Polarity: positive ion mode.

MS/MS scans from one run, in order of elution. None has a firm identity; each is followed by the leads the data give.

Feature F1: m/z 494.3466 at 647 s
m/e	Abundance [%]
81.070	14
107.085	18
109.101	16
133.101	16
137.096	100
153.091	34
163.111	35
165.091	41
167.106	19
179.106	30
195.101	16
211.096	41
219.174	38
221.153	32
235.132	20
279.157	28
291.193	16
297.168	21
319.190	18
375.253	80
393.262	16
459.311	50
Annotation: Fragments with one fitting formula: 137.096 C9H13O+, 109.101 C8H13+, 107.085 C8H11+, 81.070 C6H9+. No formula scored well. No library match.

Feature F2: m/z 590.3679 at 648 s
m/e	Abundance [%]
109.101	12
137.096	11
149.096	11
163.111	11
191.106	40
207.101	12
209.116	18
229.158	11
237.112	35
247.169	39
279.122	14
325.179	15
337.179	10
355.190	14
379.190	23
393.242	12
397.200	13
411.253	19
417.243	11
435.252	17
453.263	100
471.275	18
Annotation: Fragments with one fitting formula: 149.096 C10H13O+, 109.101 C8H13+. No formula scored well. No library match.

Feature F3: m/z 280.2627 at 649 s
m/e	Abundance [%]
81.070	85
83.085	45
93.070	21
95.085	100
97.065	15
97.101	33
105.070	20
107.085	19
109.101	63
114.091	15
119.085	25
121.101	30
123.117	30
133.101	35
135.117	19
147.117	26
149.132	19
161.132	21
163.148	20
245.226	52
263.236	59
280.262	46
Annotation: Fragments with one fitting formula: 163.148 C12H19+, 149.132 C11H17+, 135.117 C10H15+, 123.117 C9H15+, 121.101 C9H13+, 114.091 C6H12NO+, 109.101 C8H13+, 107.085 C8H11+, 97.101 C7H13+, 97.065 C6H9O+, 95.085 C7H11+, 93.070 C7H9+, 83.085 C6H11+, 81.070 C6H9+. No formula scored well. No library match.

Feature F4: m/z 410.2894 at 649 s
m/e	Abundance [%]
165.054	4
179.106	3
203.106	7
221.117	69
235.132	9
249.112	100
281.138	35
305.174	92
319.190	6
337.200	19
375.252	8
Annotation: No formula scored well. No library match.

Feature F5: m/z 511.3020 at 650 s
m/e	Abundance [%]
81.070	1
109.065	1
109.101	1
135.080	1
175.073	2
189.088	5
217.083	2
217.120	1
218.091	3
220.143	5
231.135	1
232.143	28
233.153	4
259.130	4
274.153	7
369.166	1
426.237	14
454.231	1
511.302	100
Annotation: No formula scored well. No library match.

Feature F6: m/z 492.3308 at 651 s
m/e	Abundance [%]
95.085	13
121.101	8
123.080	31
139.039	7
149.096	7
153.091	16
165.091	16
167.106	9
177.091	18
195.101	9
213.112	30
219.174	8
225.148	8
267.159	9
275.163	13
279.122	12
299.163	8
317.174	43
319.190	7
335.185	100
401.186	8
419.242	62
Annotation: Fragments with one fitting formula: 149.096 C10H13O+, 139.039 C7H7O3+, 123.080 C8H11O+, 121.101 C9H13+, 95.085 C7H11+. No formula scored well. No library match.

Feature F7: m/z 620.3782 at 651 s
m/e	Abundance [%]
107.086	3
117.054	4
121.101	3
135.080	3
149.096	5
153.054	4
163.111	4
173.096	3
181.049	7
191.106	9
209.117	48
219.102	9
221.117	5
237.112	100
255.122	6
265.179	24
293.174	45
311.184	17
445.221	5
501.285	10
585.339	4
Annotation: No formula scored well. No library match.

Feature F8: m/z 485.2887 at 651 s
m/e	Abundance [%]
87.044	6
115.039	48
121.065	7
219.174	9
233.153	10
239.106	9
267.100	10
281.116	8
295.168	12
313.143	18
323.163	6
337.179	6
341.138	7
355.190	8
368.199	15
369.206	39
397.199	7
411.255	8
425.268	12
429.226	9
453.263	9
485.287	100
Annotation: Fragments with one fitting formula: 121.065 C8H9O+, 115.039 C5H7O3+, 87.044 C4H7O2+. No formula scored well. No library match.

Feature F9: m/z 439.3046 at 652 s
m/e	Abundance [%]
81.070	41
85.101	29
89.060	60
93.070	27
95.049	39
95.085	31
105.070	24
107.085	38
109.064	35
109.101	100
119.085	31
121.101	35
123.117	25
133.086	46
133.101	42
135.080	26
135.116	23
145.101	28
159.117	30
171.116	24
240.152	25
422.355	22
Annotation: Fragments with one fitting formula: 171.116 C13H15+, 159.117 C12H15+, 135.116 C10H15+, 135.080 C9H11O+, 123.117 C9H15+, 121.101 C9H13+, 119.085 C9H11+, 109.101 C8H13+, 109.064 C7H9O+, 107.085 C8H11+, 105.070 C8H9+, 95.085 C7H11+, 95.049 C6H7O+, 93.070 C7H9+, 89.060 C4H9O2+, 85.101 C6H13+, 81.070 C6H9+. Often a marker: 89.060 (polyethylene glycol unit); isomers are possible. No formula scored well. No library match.

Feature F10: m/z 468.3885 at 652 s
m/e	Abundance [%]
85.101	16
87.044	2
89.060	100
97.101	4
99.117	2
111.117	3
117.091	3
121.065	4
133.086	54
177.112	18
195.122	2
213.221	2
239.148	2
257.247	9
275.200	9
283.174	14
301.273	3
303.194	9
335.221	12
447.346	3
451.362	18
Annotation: Fragments with one fitting formula: 89.060 C4H9O2+, 85.101 C6H13+. Often a marker: 89.060 (polyethylene glycol unit); isomers are possible. No formula scored well. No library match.

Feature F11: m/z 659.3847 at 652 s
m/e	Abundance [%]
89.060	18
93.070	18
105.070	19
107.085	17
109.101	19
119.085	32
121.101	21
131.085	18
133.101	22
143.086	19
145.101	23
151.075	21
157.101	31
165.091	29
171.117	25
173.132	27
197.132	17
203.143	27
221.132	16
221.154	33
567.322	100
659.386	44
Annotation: Fragments with one fitting formula: 173.132 C13H17+, 171.117 C13H15+, 157.101 C12H13+, 143.086 C11H11+, 131.085 C10H11+, 121.101 C9H13+, 119.085 C9H11+, 109.101 C8H13+, 107.085 C8H11+, 105.070 C8H9+, 93.070 C7H9+, 89.060 C4H9O2+. Often a marker: 89.060 (polyethylene glycol unit); isomers are possible. No formula scored well. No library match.

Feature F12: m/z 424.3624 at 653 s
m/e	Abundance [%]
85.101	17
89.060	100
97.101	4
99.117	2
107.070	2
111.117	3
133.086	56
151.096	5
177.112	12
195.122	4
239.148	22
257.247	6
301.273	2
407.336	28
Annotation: Fragments with one fitting formula: 89.060 C4H9O2+, 85.101 C6H13+. Often a marker: 89.060 (polyethylene glycol unit); isomers are possible. No formula scored well. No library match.

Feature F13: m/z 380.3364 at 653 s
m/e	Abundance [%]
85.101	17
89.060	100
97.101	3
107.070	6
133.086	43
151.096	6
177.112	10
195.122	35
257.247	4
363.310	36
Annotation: Fragments with one fitting formula: 107.070 C4H11O3+, 89.060 C4H9O2+, 85.101 C6H13+. Often a marker: 89.060 (polyethylene glycol unit); isomers are possible. No formula scored well. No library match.

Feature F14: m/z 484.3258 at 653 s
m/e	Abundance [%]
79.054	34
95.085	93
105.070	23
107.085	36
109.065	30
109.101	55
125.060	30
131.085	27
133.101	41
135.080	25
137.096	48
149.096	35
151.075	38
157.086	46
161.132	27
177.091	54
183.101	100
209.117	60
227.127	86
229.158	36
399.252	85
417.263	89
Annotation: Fragments with one fitting formula: 161.132 C12H17+, 157.086 C8H13O3+, 149.096 C10H13O+, 137.096 C9H13O+, 135.080 C9H11O+, 131.085 C10H11+, 125.060 C7H9O2+, 109.101 C8H13+, 109.065 C7H9O+, 107.085 C8H11+, 105.070 C8H9+, 95.085 C7H11+, 79.054 C6H7+. No formula scored well. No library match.

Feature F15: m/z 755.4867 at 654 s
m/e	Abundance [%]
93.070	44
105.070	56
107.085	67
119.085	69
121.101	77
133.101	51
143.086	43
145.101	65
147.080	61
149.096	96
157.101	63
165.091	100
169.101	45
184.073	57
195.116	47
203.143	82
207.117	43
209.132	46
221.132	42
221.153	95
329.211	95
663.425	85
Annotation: Fragments with one fitting formula: 169.101 C13H13+, 157.101 C12H13+, 143.086 C11H11+, 121.101 C9H13+, 119.085 C9H11+, 107.085 C8H11+, 105.070 C8H9+, 93.070 C7H9+. No formula scored well. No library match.

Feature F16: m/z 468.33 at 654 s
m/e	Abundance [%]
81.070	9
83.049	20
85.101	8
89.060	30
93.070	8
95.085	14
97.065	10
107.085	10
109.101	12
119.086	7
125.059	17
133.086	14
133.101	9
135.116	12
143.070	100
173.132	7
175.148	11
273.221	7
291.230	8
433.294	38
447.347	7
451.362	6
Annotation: Fragments with one fitting formula: 173.132 C13H17+, 143.070 C7H11O3+, 135.116 C10H15+, 119.086 C9H11+, 109.101 C8H13+, 107.085 C8H11+, 97.065 C6H9O+, 95.085 C7H11+, 93.070 C7H9+, 89.060 C4H9O2+, 85.101 C6H13+, 83.049 C5H7O+, 81.070 C6H9+. Often a marker: 89.060 (polyethylene glycol unit); isomers are possible. No formula scored well. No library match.

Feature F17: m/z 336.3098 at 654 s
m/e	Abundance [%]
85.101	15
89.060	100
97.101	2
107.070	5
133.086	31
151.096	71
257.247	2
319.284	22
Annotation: Fragments with one fitting formula: 107.070 C4H11O3+, 89.060 C4H9O2+, 85.101 C6H13+. Often a marker: 89.060 (polyethylene glycol unit); isomers are possible. No formula scored well. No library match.

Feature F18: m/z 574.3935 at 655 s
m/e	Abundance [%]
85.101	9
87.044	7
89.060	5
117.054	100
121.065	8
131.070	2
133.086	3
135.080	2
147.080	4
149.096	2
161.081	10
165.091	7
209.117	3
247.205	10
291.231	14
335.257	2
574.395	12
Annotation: Fragments with one fitting formula: 121.065 C8H9O+, 117.054 C5H9O3+, 87.044 C4H7O2+, 85.101 C6H13+. No formula scored well. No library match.

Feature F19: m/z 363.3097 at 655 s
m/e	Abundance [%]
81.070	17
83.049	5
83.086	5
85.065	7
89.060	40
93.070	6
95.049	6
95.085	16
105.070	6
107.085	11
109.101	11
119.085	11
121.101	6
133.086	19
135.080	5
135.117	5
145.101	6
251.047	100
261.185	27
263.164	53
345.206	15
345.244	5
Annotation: Fragments with one fitting formula: 135.117 C10H15+, 121.101 C9H13+, 119.085 C9H11+, 109.101 C8H13+, 107.085 C8H11+, 105.070 C8H9+, 95.085 C7H11+, 93.070 C7H9+, 89.060 C4H9O2+, 85.065 C5H9O+, 83.049 C5H7O+, 81.070 C6H9+. Often a marker: 89.060 (polyethylene glycol unit); isomers are possible. No formula scored well. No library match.

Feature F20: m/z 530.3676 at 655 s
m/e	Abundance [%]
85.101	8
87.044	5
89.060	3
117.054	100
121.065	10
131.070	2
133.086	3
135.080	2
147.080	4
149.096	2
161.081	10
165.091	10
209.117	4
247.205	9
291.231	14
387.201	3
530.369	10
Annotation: Fragments with one fitting formula: 161.081 C7H13O4+, 121.065 C8H9O+, 117.054 C5H9O3+, 87.044 C4H7O2+, 85.101 C6H13+. No formula scored well. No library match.

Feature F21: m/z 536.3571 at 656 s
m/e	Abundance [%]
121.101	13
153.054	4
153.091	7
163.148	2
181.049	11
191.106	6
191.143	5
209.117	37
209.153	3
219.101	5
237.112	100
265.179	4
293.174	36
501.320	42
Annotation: Fragments with one fitting formula: 121.101 C9H13+. No formula scored well. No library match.

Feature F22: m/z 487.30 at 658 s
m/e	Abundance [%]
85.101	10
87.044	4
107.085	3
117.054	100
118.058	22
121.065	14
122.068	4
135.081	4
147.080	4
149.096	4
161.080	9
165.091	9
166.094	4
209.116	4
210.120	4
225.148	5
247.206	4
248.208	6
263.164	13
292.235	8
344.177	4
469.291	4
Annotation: Fragments with one fitting formula: 121.065 C8H9O+, 117.054 C5H9O3+, 85.101 C6H13+. No formula scored well. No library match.
